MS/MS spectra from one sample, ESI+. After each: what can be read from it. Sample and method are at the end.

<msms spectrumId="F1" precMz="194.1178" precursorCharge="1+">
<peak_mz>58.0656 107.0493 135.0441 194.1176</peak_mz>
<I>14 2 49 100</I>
<annotation>"C3H8N+" "C7H7O+ (C4H9NO lost)" "C8H7O2+ (C3H9N lost)" "C11H16NO2+ precursor"</annotation>
</msms>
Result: [M]+ of C11H16NO2; best candidate, uncertain: (4-carboxyphenyl)methyl-trimethylazanium, C[N+](C)(C)Cc1ccc(C(=O)O)cc1. Confidence 0.58. Retention time: 2 s.
Structure candidates for C11H16NO2 [M]+, most likely first: 58% (4-carboxyphenyl)methyl-trimethylazanium, C[N+](C)(C)Cc1ccc(C(=O)O)cc1; 6% (3-carboxyphenyl)methyl-trimethylazanium, C[N+](C)(C)Cc1cccc(C(=O)O)c1; 36% something else

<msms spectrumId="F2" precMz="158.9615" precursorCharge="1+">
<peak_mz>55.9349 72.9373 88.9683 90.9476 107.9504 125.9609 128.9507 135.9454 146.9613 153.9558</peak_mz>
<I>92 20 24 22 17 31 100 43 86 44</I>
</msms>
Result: Reads as inorganic or metal-containing ion. Confidence 0.80. Retention time: 3 s.

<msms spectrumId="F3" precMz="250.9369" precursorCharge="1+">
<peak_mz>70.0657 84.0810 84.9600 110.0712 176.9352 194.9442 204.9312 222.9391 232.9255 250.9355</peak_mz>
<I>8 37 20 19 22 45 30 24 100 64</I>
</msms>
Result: Reads as inorganic or metal-containing ion. Confidence 0.80. Retention time: 14 s.

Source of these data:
Species: Homo sapiens
Mass spectrometer: Q Exactive
Sample: clinical group: rheumatoid arthritis; treatment: Rox diet; material: feces; time: 14 days before diet
Title: Pilot Data - Human Rheumatoid arthritis
Repository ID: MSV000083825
